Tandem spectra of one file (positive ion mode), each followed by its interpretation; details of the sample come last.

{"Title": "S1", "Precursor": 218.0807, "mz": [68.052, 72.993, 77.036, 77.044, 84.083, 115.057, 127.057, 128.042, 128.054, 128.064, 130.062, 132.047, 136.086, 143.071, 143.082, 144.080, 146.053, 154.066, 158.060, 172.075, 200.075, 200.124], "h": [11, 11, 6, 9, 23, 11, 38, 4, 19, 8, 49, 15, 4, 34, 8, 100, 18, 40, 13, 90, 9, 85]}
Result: Tentative composition C12H12NO3+. This spectrum alone may not be enough to confirm it. Retention 11.8 min.

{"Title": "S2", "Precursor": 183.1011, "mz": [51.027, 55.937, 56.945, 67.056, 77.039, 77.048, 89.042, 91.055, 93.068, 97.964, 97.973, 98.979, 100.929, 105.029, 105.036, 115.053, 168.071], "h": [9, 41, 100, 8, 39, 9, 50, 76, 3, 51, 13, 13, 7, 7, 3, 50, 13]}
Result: Low-mass fragments fit 91.055 C7H7+, 77.039 C6H5+. Often a marker: 91.055 (benzyl or tropylium); isomers are possible. Retention 11.6 min.

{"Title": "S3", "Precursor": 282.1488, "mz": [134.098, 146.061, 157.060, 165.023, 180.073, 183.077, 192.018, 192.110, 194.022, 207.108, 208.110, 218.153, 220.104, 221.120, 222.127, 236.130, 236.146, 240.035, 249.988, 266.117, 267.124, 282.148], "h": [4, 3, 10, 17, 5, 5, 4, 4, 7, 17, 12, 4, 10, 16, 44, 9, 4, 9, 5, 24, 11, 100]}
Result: Ion C18H20NO2+, likely [M+H]+ of C18H19NO2; structure open. Retention 11.7 min.

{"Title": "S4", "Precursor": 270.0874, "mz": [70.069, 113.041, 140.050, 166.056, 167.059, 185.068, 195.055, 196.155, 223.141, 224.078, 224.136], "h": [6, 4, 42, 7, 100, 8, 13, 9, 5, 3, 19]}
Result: Ion C14H12N3O3+, likely [M+H]+ of C14H11N3O3; structure open. Estimated probability 0.78. Retention 11.7 min.
Peak formulas, by exact mass: 195.055 = C12H7N2O+ (loss of C2H5NO2); 167.059 = C11H7N2+ (loss of C3H5NO3); 140.050 = C10H6N+ (loss of C4H6N2O3)
Candidates for C14H11N3O3 [M+H]+, with the chance of each: 11% O=C(O)CNC(=O)c1nccc2c1[nH]c1ccccc12 (in silico); 89% none of these

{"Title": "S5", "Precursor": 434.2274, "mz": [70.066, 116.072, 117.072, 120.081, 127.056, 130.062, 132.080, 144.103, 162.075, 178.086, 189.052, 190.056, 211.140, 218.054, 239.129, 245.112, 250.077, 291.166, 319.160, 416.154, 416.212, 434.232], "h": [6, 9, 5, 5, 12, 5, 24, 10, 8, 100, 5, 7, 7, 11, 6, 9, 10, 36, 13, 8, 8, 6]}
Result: Ion C22H32N3O6+, likely [M+H]+ of C22H31N3O6; structure open. This scan alone may not settle the call. Estimated probability 0.90. Retention 11.6 min.
Peak formulas, by exact mass: 434.232 = C22H32N3O6+ (precursor); 245.112 = C10H17N2O5+ (loss of C12H15NO); 239.129 = C13H19O4+ (loss of C9H13N3O2); 218.054 = C10H8N3O3+; 189.052 = C6H9N2O5+; 178.086 = C10H12NO2+; 162.075 = C6H12NO4+; 144.103 = C7H14NO2+; 132.080 = C9H10N+; 130.062 = C4H8N3O2+; 120.081 = C8H10N+; 70.066 = C4H8N+

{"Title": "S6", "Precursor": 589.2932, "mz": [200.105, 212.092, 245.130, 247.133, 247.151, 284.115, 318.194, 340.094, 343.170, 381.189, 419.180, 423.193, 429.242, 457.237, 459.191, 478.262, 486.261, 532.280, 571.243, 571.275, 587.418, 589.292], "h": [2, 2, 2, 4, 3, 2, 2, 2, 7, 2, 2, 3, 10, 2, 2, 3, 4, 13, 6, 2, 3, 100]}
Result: Tentative composition C26H42N6NaO8+. This ion alone may not settle the call. Estimated probability 0.72. Retention 11.8 min.
Peak formulas, by exact mass: 589.292 = C26H42N6NaO8+ (precursor); 532.280 = C26H38N5O7+ (loss of H4NNaO); 486.261 = C24H37N3NaO6+ (loss of C2H5N3O2); 478.262 = C21H37N5NaO6+ (loss of C5H5NO2); 247.133 = C15H19O3+; 200.105 = C11H15NNaO+

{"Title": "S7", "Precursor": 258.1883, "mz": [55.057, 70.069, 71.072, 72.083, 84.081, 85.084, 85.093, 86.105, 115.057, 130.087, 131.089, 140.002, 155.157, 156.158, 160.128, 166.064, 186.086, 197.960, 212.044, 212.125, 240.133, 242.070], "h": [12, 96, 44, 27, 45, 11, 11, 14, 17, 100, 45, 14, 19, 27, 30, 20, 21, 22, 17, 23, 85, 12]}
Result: Low-mass fragments fit 84.081 C5H10N+. Often a marker: 84.081 (lysine or pipecolate immonium); isomers are possible. Retention 11.7 min.

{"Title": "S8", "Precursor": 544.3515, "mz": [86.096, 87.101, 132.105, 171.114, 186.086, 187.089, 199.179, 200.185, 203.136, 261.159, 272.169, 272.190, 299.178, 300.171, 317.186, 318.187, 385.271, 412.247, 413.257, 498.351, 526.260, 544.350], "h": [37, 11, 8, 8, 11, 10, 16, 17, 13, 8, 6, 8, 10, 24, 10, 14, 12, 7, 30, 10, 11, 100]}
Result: Low-mass fragments fit 86.096 C5H12N+. Often a marker: 86.096 (leucine or isoleucine immonium); isomers are possible. Retention 11.8 min.

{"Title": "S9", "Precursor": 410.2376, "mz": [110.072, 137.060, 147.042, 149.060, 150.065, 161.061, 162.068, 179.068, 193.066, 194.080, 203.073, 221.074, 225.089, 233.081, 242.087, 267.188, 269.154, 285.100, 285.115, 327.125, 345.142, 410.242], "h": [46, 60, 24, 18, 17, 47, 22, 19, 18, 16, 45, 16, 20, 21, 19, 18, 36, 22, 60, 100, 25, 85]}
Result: No confident match or formula. Retention 11.7 min.

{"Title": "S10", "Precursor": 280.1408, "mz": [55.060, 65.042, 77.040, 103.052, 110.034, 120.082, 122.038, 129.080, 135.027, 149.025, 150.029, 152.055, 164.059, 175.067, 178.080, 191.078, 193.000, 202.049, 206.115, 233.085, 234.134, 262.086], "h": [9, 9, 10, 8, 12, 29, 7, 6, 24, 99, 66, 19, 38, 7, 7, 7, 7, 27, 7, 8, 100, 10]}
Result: Low-mass fragments fit 120.082 C8H10N+, 110.034 C4H4N3O+, 77.040 C6H5+. Often a marker: 120.082 (phenylalanine immonium); isomers are possible. Retention 11.8 min.

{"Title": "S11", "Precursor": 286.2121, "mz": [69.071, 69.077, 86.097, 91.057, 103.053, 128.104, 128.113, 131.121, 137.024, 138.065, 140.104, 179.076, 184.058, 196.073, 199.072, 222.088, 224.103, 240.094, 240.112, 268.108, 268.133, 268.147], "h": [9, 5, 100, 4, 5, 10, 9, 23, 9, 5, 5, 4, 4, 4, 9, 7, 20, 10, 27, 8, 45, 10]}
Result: Low-mass fragments fit 86.097 C5H12N+, 69.071 C5H9+. Often a marker: 86.097 (leucine or isoleucine immonium); isomers are possible. Retention 11.6 min.

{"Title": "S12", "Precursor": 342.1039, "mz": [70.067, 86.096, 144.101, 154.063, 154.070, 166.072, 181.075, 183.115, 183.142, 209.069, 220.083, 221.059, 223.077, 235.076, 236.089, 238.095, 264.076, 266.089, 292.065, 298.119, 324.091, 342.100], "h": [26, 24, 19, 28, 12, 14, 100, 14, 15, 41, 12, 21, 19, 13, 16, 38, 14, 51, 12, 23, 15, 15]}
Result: Losses from the precursor: C6H8O6 to 166.072. Low-mass fragments fit 86.096 C5H12N+. Often a marker: 86.096 (leucine or isoleucine immonium); isomers are possible. Retention 11.5 min.

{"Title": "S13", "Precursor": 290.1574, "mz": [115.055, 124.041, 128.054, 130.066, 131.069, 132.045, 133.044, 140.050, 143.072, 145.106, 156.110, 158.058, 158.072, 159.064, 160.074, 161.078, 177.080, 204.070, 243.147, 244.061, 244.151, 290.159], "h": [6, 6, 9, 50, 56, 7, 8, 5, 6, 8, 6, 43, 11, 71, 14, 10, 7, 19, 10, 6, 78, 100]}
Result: The ion is C16H21N2O3+. What was isolated is the M+1 isotope of that ion. Retention 11.7 min.

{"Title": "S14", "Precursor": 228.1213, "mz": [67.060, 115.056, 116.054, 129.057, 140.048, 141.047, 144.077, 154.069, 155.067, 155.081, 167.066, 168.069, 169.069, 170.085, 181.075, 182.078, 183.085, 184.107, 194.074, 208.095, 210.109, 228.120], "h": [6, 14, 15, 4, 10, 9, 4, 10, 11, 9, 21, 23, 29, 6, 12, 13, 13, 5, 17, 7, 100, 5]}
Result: Tentative composition C11H18NO4+. Some main peaks are unassigned, so the spectrum may be mixed. Retention 11.8 min.

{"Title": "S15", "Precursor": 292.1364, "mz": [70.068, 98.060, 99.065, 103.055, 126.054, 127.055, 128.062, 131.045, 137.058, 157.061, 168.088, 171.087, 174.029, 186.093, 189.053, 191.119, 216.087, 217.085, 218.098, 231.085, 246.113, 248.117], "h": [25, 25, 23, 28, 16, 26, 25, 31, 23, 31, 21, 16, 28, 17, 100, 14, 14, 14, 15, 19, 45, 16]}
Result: Low-mass fragments fit 171.087 C6H11N4O2+, 127.055 C10H7+, 103.055 C8H7+. Retention 11.6 min.

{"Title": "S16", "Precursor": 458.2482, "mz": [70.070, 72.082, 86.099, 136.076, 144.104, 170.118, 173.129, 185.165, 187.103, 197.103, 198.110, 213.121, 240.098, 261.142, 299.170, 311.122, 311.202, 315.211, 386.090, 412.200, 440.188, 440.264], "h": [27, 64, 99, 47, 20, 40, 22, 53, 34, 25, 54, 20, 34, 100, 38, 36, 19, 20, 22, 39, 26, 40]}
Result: Low-mass fragments fit 136.076 C8H10NO+, 72.082 C4H10N+. Often a marker: 136.076 (tyrosine immonium); isomers are possible. Retention 11.7 min.

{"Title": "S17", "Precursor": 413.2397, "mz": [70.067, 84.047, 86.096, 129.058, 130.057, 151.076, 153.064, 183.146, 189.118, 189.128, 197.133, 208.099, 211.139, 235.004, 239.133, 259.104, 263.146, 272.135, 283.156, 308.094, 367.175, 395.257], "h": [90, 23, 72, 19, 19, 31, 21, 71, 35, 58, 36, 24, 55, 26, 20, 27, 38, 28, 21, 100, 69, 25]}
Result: Low-mass fragments fit 86.096 C5H12N+. Often a marker: 86.096 (leucine or isoleucine immonium); isomers are possible. Retention 11.8 min.

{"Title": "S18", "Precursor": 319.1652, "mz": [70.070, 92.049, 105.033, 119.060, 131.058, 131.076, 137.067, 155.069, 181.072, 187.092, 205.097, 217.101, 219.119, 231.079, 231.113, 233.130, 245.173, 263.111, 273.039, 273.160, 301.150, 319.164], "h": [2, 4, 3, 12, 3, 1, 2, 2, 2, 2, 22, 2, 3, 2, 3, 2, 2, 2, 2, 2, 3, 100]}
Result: Ion C17H23N2O4+, likely [M+H]+ of C17H22N2O4; structure open. Estimated probability 0.85. Retention 11.6 min.
Peak formulas, by exact mass: 319.164 = C17H23N2O4+ (precursor); 273.160 = C16H21N2O2+ (loss of CH2O2); 233.130 = C13H17N2O2+ (loss of C4H6O2); 231.113 = C13H15N2O2+ (loss of C4H8O2); 205.097 = C11H13N2O2+ (loss of C6H10O2); 155.069 = C8H11O3+ (loss of C9H12N2O); 119.060 = C7H7N2+; 105.033 = C7H5O+; 92.049 = C6H6N+
Candidates for C17H22N2O4 [M+H]+, with the chance of each: 14% 2-(cyclopentanecarbonylamino)-5-morpholin-4-ylbenzoic acid, O=C(O)c1cc(N2CCOCC2)ccc1NC(=O)C1CCCC1; 86% none of these

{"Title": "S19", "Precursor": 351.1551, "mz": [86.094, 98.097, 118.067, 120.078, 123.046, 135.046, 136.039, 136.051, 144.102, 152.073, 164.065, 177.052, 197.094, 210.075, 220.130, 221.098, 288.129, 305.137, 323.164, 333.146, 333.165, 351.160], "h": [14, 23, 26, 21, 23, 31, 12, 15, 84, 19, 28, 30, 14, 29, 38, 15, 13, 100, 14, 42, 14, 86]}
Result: Losses from the precursor: H2O to 333.146. Low-mass fragments fit 98.097 C6H12N+. Retention 11.6 min.

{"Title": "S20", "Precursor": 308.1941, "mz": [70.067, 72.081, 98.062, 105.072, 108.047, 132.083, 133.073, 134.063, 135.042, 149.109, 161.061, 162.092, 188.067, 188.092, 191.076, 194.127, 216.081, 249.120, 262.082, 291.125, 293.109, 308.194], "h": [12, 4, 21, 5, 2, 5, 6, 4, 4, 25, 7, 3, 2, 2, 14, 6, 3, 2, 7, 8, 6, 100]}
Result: Low-mass fragments fit 72.081 C4H10N+. Retention 11.6 min.

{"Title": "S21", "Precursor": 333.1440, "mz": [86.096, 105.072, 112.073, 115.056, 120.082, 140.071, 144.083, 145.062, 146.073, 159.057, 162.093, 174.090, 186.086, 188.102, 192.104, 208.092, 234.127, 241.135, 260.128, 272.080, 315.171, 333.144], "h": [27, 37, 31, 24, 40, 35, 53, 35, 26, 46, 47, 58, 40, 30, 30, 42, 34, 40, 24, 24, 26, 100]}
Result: Tentative composition C17H21N2O5+. This ion alone may not settle the call. Retention 11.7 min.

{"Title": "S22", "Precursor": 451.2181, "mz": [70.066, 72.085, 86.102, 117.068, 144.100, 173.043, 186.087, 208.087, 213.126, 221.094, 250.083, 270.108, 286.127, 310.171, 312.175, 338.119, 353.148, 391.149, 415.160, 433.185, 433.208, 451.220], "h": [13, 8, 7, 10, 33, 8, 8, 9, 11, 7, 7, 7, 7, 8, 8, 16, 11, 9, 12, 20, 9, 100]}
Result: Losses from the precursor: H2O to 433.208. Retention 11.5 min.

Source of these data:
Source given for the study: vinegar
MS platform: Agilent 5977B,  TripleTOF5600
Material: commercial vinegar
Project: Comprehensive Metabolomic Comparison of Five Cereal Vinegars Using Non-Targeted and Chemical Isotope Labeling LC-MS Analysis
